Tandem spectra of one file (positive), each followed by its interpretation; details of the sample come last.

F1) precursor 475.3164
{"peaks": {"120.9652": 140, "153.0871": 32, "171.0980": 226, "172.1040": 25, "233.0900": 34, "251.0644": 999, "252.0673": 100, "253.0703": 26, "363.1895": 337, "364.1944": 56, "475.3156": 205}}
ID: Likely formula C23H49O6P ([M+Na]+, ion C23H49NaO6P+). Estimated probability 0.79. It comes off at 514 s.
Assigned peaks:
m/z 171.0980 C7H16NaO3+
m/z 251.0644 C7H17NaO6P+
m/z 363.1895 C15H33NaO6P+
m/z 475.3156 C23H49NaO6P+ (precursor)

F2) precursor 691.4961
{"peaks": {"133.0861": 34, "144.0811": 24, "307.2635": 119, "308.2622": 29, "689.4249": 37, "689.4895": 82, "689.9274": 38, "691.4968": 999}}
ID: By mass alone: 144.0811 C10H10N+, 133.0861 C6H13O3+. No formula scored well. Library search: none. It comes off at 510 s.

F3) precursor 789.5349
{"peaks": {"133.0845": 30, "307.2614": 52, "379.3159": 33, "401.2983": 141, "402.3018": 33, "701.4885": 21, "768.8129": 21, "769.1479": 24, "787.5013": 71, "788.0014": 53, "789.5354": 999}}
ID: Ion formula C40H78NaO13+; adduct and structure open. This ion alone may not settle the call. It comes off at 507 s.

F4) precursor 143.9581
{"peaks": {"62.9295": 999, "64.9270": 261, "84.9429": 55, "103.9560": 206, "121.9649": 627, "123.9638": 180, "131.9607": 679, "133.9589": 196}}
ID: Reads as inorganic or metal-containing ion. Estimated probability 0.80. It comes off at 700 s.

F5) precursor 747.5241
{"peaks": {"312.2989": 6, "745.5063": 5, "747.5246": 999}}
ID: Best ion formula, uncertain: C38H76NaO12+. A better scan would help confirm this. It comes off at 534 s.

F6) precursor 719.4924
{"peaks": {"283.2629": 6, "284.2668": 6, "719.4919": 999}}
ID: [M+Na]+ of C36H72O12; a weak lead is CCCCCCCCCCCCCCCC(=O)OCCOCCOCCOCCOCCOCCOCCOCCOCCOCCO or something close to it. This ion alone may not settle the call. Estimated probability 0.66. It comes off at 499 s.
Assigned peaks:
m/z 283.2629 C18H35O2+
m/z 719.4919 C36H72NaO12+ (precursor)

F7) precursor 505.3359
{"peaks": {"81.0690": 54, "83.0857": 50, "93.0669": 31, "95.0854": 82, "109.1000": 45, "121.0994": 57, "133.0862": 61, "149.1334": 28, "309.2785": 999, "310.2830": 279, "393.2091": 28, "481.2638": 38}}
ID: By mass alone: 133.0862 C6H13O3+, 95.0854 C7H11+. Formula candidates: C25H46N4NaO5+ 0.08. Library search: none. It comes off at 499 s.

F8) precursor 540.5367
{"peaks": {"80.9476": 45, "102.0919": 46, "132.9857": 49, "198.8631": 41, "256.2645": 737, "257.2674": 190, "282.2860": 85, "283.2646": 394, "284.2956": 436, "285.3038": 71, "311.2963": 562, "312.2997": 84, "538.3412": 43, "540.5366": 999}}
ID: Best ion formula, uncertain: C34H70NO3+. A better scan would help confirm this. It comes off at 634 s.

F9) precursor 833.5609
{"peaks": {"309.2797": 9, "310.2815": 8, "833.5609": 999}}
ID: Best ion formula, uncertain: C42H82NaO14+. This ion alone may not settle the call. It comes off at 503 s.

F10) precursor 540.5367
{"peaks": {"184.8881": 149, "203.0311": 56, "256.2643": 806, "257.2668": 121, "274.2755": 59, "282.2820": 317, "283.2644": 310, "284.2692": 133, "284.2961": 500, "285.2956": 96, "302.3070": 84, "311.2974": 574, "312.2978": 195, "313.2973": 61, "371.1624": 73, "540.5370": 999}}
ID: Best ion formula, uncertain: C34H70NO3+. A better scan would help confirm this. It comes off at 604 s.

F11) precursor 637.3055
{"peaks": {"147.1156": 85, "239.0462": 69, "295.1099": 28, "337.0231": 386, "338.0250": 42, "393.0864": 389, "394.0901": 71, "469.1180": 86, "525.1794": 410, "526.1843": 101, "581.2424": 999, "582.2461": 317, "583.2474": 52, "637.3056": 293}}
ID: Best ion formula, uncertain: C33H51O8P2+. Estimated probability 0.58. It comes off at 497 s.
Assigned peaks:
m/z 239.0462 C11H12O4P+
m/z 337.0231 C11H15O8P2+
m/z 393.0864 C15H23O8P2+
m/z 469.1180 C21H27O8P2+
m/z 525.1794 C25H35O8P2+
m/z 581.2424 C29H43O8P2+ (C4H8 lost)
m/z 637.3056 C33H51O8P2+ (precursor)
Candidates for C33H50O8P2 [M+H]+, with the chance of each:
CC(C)(C)c1ccc(OP2(=O)OCC3(CO2)COP(=O)(Oc2ccc(C(C)(C)C)cc2C(C)(C)C)OC3)c(C(C)(C)C)c1: 47%
something else: 53%

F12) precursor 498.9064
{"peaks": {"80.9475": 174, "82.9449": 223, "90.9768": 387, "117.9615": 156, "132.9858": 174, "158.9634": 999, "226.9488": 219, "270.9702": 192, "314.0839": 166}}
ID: Reads as inorganic or metal-containing ion. Estimated probability 0.80. It comes off at 664 s.

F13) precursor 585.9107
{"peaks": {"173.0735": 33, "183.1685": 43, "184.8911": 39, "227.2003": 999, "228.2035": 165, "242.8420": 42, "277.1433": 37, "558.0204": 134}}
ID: Reads as inorganic or metal-containing ion. A better scan would help confirm this. Estimated probability 0.50. It comes off at 571 s.

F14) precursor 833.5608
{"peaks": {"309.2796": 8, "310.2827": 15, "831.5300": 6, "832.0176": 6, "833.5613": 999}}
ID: Best ion formula, uncertain: C42H82NaO14+. This ion alone may not settle the call. It comes off at 505 s.

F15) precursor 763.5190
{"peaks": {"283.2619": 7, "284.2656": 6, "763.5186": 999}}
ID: [M+Na]+ of C38H76O13; probably CCCCCCCCCCCCCCCC(=O)OCCOCCOCCOCCOCCOCCOCCOCCOCCOCCOCCO or a near isomer. Estimated probability 0.73. It comes off at 498 s.
Assigned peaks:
m/z 283.2619 C18H35O2+
m/z 763.5186 C38H76NaO13+ (precursor)
Candidates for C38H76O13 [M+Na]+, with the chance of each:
CCCCCCCCCCCCCCCC(=O)OCCOCCOCCOCCOCCOCCOCCOCCOCCOCCOCCO: 73%
something else: 27%

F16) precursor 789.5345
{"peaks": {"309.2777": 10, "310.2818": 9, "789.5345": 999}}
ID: Likely formula C40H78O13 ([M+Na]+, ion C40H78NaO13+). This ion alone may not settle the call. Estimated probability 0.91. It comes off at 505 s.
Assigned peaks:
m/z 309.2777 C20H37O2+
m/z 789.5345 C40H78NaO13+ (precursor)

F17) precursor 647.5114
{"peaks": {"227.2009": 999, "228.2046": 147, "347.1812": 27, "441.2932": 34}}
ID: Likely formula C36H70O9 ([M+H]+, ion C36H71O9+). Estimated probability 0.75. It comes off at 597 s.
Assigned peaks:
m/z 227.2009 C14H27O2+
Candidates, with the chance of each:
CCCCCCCCCCCC(=O)OCCOCCOCCOCCOCCOCCOC(=O)CCCCCCCCCCC as [M+H]+: 25%
CCCCCCCCCCCC(=O)OCCOCCOCCOCCOCCOCCOCCOCCOCCCCCCCC as [M+H-H2O]+: 5%
something else: 70%

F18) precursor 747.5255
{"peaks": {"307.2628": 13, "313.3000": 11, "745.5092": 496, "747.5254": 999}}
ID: Best ion formula, uncertain: C38H76NaO12+. A better scan would help confirm this. It comes off at 536 s.

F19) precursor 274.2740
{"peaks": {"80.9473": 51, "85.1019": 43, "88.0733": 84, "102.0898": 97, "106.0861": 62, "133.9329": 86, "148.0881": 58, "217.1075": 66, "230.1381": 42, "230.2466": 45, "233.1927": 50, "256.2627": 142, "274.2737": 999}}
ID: [M+H]+ of C16H35NO2; probably Lauryldiethanolamine, CCCCCCCCCCCCN(CCO)CCO or a near isomer. It comes off at 693 s.

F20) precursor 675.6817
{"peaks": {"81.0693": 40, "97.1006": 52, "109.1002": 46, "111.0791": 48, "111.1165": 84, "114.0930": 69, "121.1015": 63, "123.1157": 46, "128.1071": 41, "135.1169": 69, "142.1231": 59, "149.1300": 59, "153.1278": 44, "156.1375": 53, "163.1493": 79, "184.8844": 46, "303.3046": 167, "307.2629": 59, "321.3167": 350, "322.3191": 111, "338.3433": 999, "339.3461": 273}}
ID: Possibly a dimer of the ion at 338.3433. By mass alone: 135.1169 C10H15+, 121.1015 C9H13+, 111.1165 C8H15+, 97.1006 C7H13+. No formula scored well. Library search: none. It comes off at 558 s.

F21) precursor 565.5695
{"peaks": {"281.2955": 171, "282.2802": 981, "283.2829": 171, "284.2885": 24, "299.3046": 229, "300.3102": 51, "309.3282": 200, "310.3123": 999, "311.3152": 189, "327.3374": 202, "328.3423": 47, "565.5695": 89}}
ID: Best ion formula, uncertain: C36H73N2O2+. This spectrum alone may not be enough to confirm it. It comes off at 624 s.

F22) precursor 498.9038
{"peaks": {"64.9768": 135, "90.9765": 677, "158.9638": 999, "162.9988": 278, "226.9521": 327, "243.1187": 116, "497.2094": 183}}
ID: Probably not a sample metabolite as such: salt cluster ion, C7H3O10F6Na6+. Estimated probability 0.96. It comes off at 689 s.

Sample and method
Source given for the study: Marine Sediment
Mass spectrometer: impact
Extract: 50% methanol
Method: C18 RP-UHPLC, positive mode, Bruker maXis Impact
Material: marine reef sediment
Project: SEED Sediment Samples Dec 2018
Repository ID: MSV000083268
